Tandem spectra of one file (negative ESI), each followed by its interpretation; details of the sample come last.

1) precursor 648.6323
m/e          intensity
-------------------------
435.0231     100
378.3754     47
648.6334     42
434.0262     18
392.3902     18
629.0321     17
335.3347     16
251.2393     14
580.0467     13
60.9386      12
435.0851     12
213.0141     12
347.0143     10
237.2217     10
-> Composition C42H82NO3-; not identified further. This scan alone may not settle the call. The spectrum may be mixed. RT 13.2 min.

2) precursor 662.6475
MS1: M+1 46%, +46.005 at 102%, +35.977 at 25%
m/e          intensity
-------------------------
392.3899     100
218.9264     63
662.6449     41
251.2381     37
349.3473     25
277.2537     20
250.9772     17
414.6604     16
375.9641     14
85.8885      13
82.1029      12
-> Tentatively the lipid Cer 43:1;O2 (C43H85NO3, [M-H]-). RT 13.4 min.

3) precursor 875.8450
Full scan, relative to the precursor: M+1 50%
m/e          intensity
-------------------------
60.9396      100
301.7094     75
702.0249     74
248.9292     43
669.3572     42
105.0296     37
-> Best ion formula, uncertain: C57H111O5-. This scan alone may not settle the call. Much of the strong signal is not assigned to this ion. RT 13.4 min.

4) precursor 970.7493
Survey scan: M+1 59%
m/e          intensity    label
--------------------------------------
281.2488     100          C18H33O2-
421.4086     30           C28H53O2-
703.0229     26
255.2335     18           C16H31O2-
957.1371     13
84.8972      10
-> Best ion formula, uncertain: C55H105NO10P-. Estimated probability 0.65. RT 13.5 min.

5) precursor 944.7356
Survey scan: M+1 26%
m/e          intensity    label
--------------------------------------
255.2332     100          C16H31O2-
281.2497     60           C18H33O2-
421.4059     23           C28H53O2-
395.3911     19           C26H51O2-
168.9210     17
346.1506     17
158.8605     16
639.9962     15
-> Likely formula C52H102NO8P ([M+HCOO]-, ion C53H103NO10P-). Class: Glycerophospholipids. This scan alone may not settle the call. Estimated probability 0.80. RT 13.5 min.

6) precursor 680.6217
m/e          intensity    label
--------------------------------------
281.2489     100          C18H33O2-
410.4009     86           C26H52NO2-
215.0360     80
422.4015     65           C27H52NO2-
367.3597     56           C24H47O2-
366.3742     42           C24H48NO-
408.3856     41           C26H50NO2-
392.3907     32           C26H50NO-
452.0367     25
269.2492     24           C17H33O2-
215.0096     18
239.2388     17           C16H31O-
380.3890     11
60.9476      11
-> Best ion formula, uncertain: C42H82NO5-. Estimated probability 0.74. The spectrum may be mixed. RT 13.1 min.

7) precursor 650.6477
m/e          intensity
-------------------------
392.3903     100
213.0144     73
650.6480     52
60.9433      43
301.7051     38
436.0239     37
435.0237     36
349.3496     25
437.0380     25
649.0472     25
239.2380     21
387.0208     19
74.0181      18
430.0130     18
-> Likely the lipid Cer 42:0;O2 (C42H85NO3, [M-H]-). The spectrum may be mixed. RT 13.5 min.

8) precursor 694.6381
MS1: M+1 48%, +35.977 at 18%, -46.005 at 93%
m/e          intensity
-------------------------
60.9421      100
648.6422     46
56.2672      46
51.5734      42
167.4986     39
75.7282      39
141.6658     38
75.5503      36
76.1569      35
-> Best ion formula, uncertain: C43H84NO5-. This scan alone may not settle the call. Much of the strong signal is not assigned to this ion. RT 13.2 min.

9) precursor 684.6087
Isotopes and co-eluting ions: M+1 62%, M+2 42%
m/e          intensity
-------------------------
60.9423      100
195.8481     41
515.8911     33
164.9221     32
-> Reads as inorganic or metal-containing ion. Estimated probability 0.65. RT 13.3 min.

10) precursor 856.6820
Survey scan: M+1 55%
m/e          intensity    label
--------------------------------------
281.2491     100          C18H33O2-
367.3585     27           C24H47O2-
255.2328     14
60.9402      7
78.9580      7
393.3756     6            C26H49O2-
168.0423     6
365.3469     3
283.2650     3
702.0405     3
-> Likely formula C49H96NO8P ([M-H]-, ion C49H95NO8P-). Class: Glycerophospholipids. Estimated probability 0.92. RT 13.1 min.
Possible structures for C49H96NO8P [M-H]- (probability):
CCCCCCCCC=CCCCCCCCC(=O)OC(COC(=O)CCCCCCCCCCCCCCCCCCCCCCC)COP(=O)(O)OCCN(C)C (0.07)
CCCCCCCCC=CCCCCCCCC(=O)OCC(COP(=O)(O)OCCN(C)C)OC(=O)CCCCCCCCCCCCCCCCCCCCCCC (0.07)
something else (0.86)

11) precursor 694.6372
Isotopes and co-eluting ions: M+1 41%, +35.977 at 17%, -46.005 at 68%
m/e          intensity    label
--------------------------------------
424.4167     100          C27H54NO2-
281.2492     99           C18H33O2-
60.9424      71
436.4160     60           C28H54NO2-
380.3898     52           C25H50NO-
422.4029     46           C27H52NO2-
381.3727     42
392.3865     40
288.8745     30
432.9893     29
269.2478     28
584.1697     28
215.8803     24
240.0896     23
-> Best ion formula, uncertain: C43H84NO5-. Estimated probability 0.75. RT 13.4 min.

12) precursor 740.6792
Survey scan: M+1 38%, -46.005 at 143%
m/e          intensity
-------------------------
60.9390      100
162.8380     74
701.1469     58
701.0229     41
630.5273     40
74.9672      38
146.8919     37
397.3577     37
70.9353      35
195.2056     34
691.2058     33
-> Best ion formula, uncertain: C45H90NO6-. Another ion of the same compound would help confirm this. Much of the strong signal is not assigned to this ion. RT 13.5 min.

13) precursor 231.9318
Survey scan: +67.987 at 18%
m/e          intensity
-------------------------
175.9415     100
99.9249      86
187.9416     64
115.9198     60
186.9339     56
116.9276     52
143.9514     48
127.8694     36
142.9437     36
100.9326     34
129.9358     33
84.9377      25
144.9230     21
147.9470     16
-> Reads as inorganic or metal-containing ion. Estimated probability 0.80. RT 13.1 min.

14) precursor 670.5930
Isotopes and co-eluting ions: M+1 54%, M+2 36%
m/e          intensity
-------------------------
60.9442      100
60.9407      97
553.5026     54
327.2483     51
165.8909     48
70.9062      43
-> Reads as inorganic or metal-containing ion. Estimated probability 0.65. RT 13.0 min.

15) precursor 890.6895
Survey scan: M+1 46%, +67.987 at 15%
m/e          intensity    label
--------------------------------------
255.2334     100          C16H31O2-
367.3605     31           C24H47O2-
703.4283     15
122.0329     7
92.9257      6
213.2177     6
-> Likely formula C47H94NO8P ([M+CH3COO]-, ion C49H97NO10P-). This scan alone may not settle the call. Estimated probability 0.75. RT 13.1 min.

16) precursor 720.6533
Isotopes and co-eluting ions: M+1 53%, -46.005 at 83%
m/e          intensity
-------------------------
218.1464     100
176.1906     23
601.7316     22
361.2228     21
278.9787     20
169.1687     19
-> Best ion formula, uncertain: C45H86NO5-. Another ion of the same compound would help confirm this. Much of the strong signal is not assigned to this ion. RT 13.3 min.

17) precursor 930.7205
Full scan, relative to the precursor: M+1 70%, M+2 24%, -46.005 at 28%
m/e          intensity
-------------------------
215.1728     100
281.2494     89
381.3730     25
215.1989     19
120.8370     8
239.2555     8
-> Best ion formula, uncertain: C52H101NO10P-. This scan alone may not settle the call. Much of the strong signal is not assigned to this ion. RT 13.4 min.

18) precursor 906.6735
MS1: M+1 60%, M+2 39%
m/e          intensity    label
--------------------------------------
281.2489     100          C18H33O2-
367.3619     30
702.6407     15
238.6289     12
213.7449     11
205.5190     11
236.5451     11
77.6734      10
-> Tentatively the lipid PC 42:1 (C50H98NO8P, [M+Cl]-). Another ion of the same compound would help confirm this. Estimated probability 0.62. RT 13.1 min.

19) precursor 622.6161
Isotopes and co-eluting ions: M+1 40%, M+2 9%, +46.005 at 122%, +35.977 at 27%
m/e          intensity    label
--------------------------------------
364.3588     100          C24H46NO-
622.6145     40           C40H80NO3- precursor
219.1007     30
321.3169     29           C22H41O-
574.5923     20
239.2387     18           C16H31O-
219.0754     16
380.3571     12
338.3388     12
339.3272     12           C22H43O2-
590.5915     12           C39H76NO2- (loss of CH4O)
-> Tentatively the lipid Cer 40:0;O2 (C40H81NO3, [M-H]-). Estimated probability 0.51. RT 13.0 min.

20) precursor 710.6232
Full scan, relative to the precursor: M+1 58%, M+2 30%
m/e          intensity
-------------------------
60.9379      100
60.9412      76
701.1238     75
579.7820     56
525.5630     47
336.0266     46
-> Composition C44H85ClNO3-; not identified further. Another ion of the same compound would help confirm this. Much of the strong signal is not assigned to this ion. RT 13.2 min.

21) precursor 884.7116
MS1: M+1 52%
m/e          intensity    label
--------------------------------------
281.2491     100          C18H33O2-
215.1306     58           C11H19O4-
395.3904     30           C26H51O2-
215.1558     12
255.2333     10           C16H31O2-
78.9580      5
322.9254     5
81.9342      5
723.8776     5
207.7640     4
142.9658     4
124.9301     4
223.8777     4
-> Best ion formula, uncertain: C51H99NO8P-. Estimated probability 0.73. RT 13.6 min.
Possible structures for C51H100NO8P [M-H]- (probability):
CCCCCCCCC=CCCCCCCCC(=O)OC(COC(=O)CCCCCCCCCCCCCCCCCCCCCCCCC)COP(=O)(O)OCCN(C)C (in silico) (0.06)
CCCCCCCCC=CCCCCCCCC(=O)OCC(COP(=O)(O)OCCN(C)C)OC(=O)CCCCCCCCCCCCCCCCCCCCCCCCC (in silico) (0.05)
something else (0.89)

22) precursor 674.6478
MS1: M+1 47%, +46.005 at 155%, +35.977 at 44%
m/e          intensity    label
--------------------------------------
418.4070     100          C28H52NO-
674.6490     41           C44H84NO3- precursor
237.2228     32           C16H29O-
263.2394     26           C18H31O-
375.3638     23           C26H47O-
393.3743     17           C26H49O2-
434.4029     16           C28H52NO2-
392.3906     16           C26H50NO-
60.9439      15
60.9407      14
93.9633      8
135.9337     8
478.0939     7
54.9422      7
-> Tentatively the lipid Cer 44:2;O2 (C44H85NO3, [M-H]-). Estimated probability 0.59. RT 13.2 min.

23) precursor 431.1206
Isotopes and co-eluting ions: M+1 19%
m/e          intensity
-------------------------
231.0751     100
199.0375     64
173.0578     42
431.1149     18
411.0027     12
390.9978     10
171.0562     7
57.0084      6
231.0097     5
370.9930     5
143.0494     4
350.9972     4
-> Small ions: 173.0578 C6H9N2O4-. Candidate ion formulas, none certain: C19H19N4O8- 0.20. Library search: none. RT 13.0 min.

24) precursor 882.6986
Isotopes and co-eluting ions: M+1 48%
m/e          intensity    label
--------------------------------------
281.2491     100          C18H33O2-
393.3758     29           C26H49O2-
168.0422     6
255.2346     5            C16H31O2-
78.9581      5
702.0295     4
309.2834     4
314.8724     4
568.7147     3
858.5734     3
-> Best ion formula, uncertain: C51H97NO8P-. Another ion of the same compound would help confirm this. Estimated probability 0.70. RT 13.1 min.

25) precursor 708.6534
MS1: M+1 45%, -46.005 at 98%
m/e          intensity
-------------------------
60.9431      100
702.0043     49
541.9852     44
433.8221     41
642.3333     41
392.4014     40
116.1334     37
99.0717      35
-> Best ion formula, uncertain: C44H86NO5-. Another ion of the same compound would help confirm this. Much of the strong signal is not assigned to this ion. RT 13.4 min.

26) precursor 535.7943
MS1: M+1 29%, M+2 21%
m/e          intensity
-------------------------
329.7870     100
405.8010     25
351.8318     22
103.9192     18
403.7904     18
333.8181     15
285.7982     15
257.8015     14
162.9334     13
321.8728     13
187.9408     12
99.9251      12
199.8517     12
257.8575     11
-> Reads as inorganic or metal-containing ion. Estimated probability 0.80. RT 13.5 min.

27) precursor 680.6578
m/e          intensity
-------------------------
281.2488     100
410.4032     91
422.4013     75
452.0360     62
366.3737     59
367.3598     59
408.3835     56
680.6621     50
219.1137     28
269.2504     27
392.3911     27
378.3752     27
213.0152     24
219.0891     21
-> Candidate ion formulas, none certain: C43H86NO4- 0.86. Under C43H86NO4-: fragment formulas: 422.4013 C27H52NO2-, 410.4032 C26H52NO2-, 392.3911 C26H50NO-, 378.3752 C25H48NO-, 367.3598 C24H47O2-, 281.2488 C18H33O2-, 269.2504 C17H33O2-. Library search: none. The spectrum may be mixed. RT 13.1 min.

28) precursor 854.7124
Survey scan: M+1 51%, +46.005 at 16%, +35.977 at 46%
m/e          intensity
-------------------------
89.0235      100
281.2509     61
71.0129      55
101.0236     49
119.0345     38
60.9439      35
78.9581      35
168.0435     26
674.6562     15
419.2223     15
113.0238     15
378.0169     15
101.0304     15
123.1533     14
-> Best ion formula, uncertain: C50H96NO9-. Another ion of the same compound would help confirm this. RT 13.2 min.

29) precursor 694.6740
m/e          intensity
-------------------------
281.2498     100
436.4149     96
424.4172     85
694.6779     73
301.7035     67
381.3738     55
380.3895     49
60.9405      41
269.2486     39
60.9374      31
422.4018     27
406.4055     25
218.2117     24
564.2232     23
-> Likely the lipid Cer 44:0;O3 (C44H89NO4, [M-H]-). The spectrum may be mixed. RT 13.4 min.

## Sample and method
Sample origin: Danio rerio
MS platform: Thermo Q Exactive HF-X Orbitrap
Preparation in this study: Whole zebrafish (4 weeks) homogenized in MTBE/methanol/water; upper phase dried, reconstituted in IPA. Reversed-phase C18 UPLC, Q Exactive, positive/negative switching, data-dependent MS/MS; LipidSearch.
Time: 4 weeks
Genotype: wild type
Method: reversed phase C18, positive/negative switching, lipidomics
Material: muscle
Sample: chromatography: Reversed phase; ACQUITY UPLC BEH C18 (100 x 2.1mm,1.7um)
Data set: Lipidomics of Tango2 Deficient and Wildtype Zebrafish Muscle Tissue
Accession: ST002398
